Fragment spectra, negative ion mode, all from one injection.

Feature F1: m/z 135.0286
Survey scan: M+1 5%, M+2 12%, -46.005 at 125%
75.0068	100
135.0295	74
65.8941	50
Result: Ion formula C4H7O5-; adduct and structure open. RT = 0.5 min CE 30.

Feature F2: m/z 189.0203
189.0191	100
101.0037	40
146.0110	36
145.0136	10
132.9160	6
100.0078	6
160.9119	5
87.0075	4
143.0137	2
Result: Formula: undetermined. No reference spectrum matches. RT = 0.8 min CE 30.

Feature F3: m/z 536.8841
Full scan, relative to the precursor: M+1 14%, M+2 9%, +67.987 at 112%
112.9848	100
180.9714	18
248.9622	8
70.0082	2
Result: Likely inorganic or metal-containing ion. (p = 0.80). RT = 1.1 min CE 30.

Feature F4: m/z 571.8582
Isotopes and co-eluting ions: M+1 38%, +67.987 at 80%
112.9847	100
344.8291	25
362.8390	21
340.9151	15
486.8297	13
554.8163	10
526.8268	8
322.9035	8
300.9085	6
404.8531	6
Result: Likely inorganic or metal-containing ion. (p = 0.65). RT = 1.1 min CE 30.

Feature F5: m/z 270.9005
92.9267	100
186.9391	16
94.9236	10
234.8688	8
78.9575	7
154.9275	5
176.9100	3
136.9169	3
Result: Likely inorganic or metal-containing ion. (p = 0.65). RT = 1.1 min CE 30.

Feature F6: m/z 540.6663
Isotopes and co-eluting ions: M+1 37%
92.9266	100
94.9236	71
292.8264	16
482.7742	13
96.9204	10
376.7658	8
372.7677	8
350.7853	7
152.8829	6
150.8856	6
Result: Likely inorganic or metal-containing ion. (p = 0.65). RT = 1.1 min CE 30.

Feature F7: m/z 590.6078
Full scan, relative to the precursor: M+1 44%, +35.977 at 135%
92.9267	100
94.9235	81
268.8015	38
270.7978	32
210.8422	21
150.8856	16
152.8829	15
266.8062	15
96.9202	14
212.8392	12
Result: Likely inorganic or metal-containing ion. (p = 0.80). RT = 1.2 min CE 30.

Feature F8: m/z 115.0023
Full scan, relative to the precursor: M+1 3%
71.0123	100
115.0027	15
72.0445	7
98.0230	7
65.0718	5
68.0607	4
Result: Precursor loses CO2 to 71.0123. Formula: undetermined. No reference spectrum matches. RT = 1.4 min CE 30.

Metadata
Source: Homo sapiens
MS platform: Agilent 6545 QTOF
Sample: strain: MDA-MB-231; genotype: KDM2B knockdown (shKDM2B); material: breast cancer cells; extract: 80% methanol; chromatography: Reversed phase; Agilent InfityLab Poroshell 120 SB-C18 (100 x 2.1mm, 2.7um)
Project: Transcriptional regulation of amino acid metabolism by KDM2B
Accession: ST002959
